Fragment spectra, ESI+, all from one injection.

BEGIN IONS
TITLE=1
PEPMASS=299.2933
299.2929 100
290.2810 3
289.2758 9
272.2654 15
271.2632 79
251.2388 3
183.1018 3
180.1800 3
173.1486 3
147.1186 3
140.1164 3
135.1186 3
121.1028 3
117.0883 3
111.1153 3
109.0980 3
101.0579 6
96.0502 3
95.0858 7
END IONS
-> Tentatively FA 19:0, CCCCCCCCCCCCCCCCCCC(=O)O or a related isomer (C19H38O2, [M+H]+). (p = 0.55). RT 9.0 min.
Candidates for C19H38O2 [M+H]+, with the chance of each: FA 19:0, CCCCCCCCCCCCCCCCCCC(=O)O 0.34; Ethyl heptadecanoate, CCCCCCCCCCCCCCCCC(=O)OCC 0.10; Methyl stearate, CCCCCCCCCCCCCCCCCC(=O)OC 0.04; something else 0.52

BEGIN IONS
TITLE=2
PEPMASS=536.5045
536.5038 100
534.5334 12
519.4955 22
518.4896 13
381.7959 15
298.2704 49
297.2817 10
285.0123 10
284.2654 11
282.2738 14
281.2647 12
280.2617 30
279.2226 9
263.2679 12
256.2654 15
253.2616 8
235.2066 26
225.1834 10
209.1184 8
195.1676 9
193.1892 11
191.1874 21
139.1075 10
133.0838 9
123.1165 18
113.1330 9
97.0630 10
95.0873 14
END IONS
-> Ion formula C34H66NO3+; adduct and structure open. This scan alone may not settle the call. RT 9.0 min.

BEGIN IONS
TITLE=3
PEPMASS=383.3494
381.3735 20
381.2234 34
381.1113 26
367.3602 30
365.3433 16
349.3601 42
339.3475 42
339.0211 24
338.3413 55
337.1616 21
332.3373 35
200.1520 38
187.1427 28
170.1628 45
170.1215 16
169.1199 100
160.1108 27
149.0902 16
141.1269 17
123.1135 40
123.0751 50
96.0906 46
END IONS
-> Ion formula probably C24H47O3+. This scan alone may not settle the call. Much of the strong signal is not assigned to this ion. RT 9.0 min.

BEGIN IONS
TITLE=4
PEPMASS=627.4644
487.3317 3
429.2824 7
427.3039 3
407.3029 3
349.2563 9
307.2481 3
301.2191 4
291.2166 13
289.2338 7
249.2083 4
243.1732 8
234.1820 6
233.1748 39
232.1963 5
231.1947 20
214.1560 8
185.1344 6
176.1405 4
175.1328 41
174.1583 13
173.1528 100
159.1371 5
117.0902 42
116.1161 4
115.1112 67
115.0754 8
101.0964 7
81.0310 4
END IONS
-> Ion formula probably C32H67O11+. (p = 0.59). RT 9.0 min.

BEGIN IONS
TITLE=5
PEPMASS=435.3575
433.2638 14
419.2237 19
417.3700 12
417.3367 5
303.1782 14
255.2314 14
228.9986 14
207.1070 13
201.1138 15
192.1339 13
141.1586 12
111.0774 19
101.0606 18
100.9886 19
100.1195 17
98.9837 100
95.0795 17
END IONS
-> Tentatively Tris(2-ethylhexyl)phosphate, CCCCC(CC)COP(=O)(OCC(CC)CCCC)OCC(CC)CCCC or a related isomer (C24H51O4P, [M+H]+). RT 9.1 min.

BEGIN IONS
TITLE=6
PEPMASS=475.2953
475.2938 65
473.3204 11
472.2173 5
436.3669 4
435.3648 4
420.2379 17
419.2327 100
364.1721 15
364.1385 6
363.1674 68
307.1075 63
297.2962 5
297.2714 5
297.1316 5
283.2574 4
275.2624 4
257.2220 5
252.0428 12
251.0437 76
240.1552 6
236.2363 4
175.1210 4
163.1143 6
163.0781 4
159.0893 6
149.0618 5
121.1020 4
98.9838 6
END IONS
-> Ion formula probably C28H44O4P+. This scan alone may not settle the call. RT 9.1 min.

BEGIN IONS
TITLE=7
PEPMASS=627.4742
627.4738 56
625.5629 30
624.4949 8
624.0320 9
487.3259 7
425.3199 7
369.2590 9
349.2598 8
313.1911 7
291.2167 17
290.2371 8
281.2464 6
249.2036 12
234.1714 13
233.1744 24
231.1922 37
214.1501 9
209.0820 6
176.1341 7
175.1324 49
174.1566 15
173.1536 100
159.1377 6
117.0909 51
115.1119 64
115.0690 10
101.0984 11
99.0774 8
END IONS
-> Fragments with one fitting formula: 173.1536 C10H21O2+, 159.1377 C9H19O2+, 117.0909 C6H13O2+, 115.1119 C7H15O+. RT 9.1 min.

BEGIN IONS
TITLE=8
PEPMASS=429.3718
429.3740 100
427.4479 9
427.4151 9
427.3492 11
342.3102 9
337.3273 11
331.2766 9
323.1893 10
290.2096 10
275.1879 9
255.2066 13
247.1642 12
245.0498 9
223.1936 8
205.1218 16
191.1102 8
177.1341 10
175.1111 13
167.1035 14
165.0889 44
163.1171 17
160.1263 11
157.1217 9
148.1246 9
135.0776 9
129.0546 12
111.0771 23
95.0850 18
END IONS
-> Ion formula C29H49O2+; adduct and structure open. This scan alone may not settle the call. Much of the strong signal is not assigned to this ion. RT 9.2 min.

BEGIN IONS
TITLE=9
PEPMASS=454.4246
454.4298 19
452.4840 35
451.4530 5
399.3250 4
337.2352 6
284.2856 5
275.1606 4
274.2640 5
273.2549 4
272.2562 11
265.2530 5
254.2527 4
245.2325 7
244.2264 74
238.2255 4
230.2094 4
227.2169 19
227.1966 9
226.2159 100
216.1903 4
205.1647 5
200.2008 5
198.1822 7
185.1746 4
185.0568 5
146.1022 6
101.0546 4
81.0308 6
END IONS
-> Ion formula probably C28H56NO3+. This scan alone may not settle the call. (p = 0.81). RT 9.2 min.

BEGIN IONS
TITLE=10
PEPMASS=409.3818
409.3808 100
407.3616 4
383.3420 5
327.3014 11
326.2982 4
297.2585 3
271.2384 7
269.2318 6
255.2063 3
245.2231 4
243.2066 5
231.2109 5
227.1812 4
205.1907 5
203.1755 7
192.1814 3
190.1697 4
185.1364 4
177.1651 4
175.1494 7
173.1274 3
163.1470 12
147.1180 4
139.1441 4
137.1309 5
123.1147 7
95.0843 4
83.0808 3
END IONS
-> Ion formula probably C30H49+. RT 9.2 min.

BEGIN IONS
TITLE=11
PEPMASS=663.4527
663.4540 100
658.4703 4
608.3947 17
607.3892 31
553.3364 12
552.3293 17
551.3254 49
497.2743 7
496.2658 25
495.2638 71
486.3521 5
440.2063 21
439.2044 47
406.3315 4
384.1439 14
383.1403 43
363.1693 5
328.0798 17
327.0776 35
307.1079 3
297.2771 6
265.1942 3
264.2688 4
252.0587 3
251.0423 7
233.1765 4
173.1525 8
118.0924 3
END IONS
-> Likely Tris(2,4-di-tert-butylphenyl)phosphate, CC(C)(C)c1ccc(OP(=O)(Oc2ccc(C(C)(C)C)cc2C(C)(C)C)Oc2ccc(C(C)(C)C)cc2C(C)(C)C)c(C(C)(C)C)c1 (C42H63O4P, [M+H]+). Class: Organic phosphoric acids and derivatives. (p = 0.81). RT 9.2 min.
Candidates for C42H63O4P [M+H]+, with the chance of each: Tris(2,4-di-tert-butylphenyl)phosphate, CC(C)(C)c1ccc(OP(=O)(Oc2ccc(C(C)(C)C)cc2C(C)(C)C)Oc2ccc(C(C)(C)C)cc2C(C)(C)C)c(C(C)(C)C)c1 0.81; something else 0.19

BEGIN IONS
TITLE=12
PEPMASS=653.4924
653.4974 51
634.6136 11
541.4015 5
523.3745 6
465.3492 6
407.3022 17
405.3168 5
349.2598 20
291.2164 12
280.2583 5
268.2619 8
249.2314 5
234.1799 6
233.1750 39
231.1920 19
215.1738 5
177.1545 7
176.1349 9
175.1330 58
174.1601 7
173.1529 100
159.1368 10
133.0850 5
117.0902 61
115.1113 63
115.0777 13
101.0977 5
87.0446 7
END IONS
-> Fragments with one fitting formula: 174.1601 C8H20N3O+, 87.0446 C4H7O2+. RT 9.2 min.

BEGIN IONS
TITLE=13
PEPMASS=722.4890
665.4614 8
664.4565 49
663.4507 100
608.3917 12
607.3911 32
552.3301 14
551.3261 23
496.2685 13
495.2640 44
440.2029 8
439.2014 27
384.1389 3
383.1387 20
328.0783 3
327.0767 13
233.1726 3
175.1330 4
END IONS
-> Ion formula probably C44H69NO5P+. (p = 0.58). RT 9.3 min.

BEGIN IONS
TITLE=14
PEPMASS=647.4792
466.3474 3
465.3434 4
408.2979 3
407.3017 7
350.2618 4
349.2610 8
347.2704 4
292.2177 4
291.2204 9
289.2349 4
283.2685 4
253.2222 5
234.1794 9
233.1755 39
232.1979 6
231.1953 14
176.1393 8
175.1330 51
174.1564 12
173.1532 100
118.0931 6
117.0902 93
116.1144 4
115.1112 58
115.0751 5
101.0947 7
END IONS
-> Fragments with one fitting formula: 173.1532 C10H21O2+, 115.0751 C6H11O2+. RT 9.3 min.

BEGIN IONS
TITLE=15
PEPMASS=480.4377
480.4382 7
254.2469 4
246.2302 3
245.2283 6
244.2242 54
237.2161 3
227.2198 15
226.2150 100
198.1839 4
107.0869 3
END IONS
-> Ion formula probably C30H58NO3+. This scan alone may not settle the call. (p = 0.82). RT 9.3 min.

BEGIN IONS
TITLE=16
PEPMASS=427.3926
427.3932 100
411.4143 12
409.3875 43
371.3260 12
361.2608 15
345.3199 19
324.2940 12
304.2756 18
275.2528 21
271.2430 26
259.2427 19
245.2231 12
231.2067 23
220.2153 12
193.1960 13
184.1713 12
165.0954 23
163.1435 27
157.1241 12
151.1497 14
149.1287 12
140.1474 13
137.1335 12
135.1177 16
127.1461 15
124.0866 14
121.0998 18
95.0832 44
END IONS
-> Ion formula probably C30H51O+. Much of the strong signal is not assigned to this ion. RT 9.3 min.

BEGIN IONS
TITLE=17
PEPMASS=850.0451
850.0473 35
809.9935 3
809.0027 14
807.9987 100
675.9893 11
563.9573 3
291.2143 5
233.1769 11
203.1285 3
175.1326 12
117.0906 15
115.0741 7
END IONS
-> Precursor loses C3H6 to 807.9987. Fragments with one fitting formula: 117.0906 C6H13O2+. RT 9.3 min.

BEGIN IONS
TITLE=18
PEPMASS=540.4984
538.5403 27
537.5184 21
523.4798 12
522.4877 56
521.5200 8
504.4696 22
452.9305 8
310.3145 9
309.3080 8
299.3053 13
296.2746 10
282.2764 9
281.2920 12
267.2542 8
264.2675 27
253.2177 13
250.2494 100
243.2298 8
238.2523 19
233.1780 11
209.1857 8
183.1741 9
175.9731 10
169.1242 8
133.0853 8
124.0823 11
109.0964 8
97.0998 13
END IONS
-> Ion formula C33H66NO4+; adduct and structure open. RT 9.3 min.

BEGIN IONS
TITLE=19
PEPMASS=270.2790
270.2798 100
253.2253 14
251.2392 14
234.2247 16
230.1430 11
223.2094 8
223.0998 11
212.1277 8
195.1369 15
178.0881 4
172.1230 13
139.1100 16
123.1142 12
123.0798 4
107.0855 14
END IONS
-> Ion formula probably C17H36NO+. This scan alone may not settle the call. RT 9.3 min.

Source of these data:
Organism or sample type: Homo sapiens
Mass spectrometer: maXis
Study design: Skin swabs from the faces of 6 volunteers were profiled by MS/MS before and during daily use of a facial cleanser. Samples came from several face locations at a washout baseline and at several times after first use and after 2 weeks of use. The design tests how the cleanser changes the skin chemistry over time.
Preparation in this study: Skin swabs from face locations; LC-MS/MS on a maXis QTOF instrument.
Time: day 1, 8 hours after first use
Treatment: Colgate facial cleanser
Material: facial skin swab
Data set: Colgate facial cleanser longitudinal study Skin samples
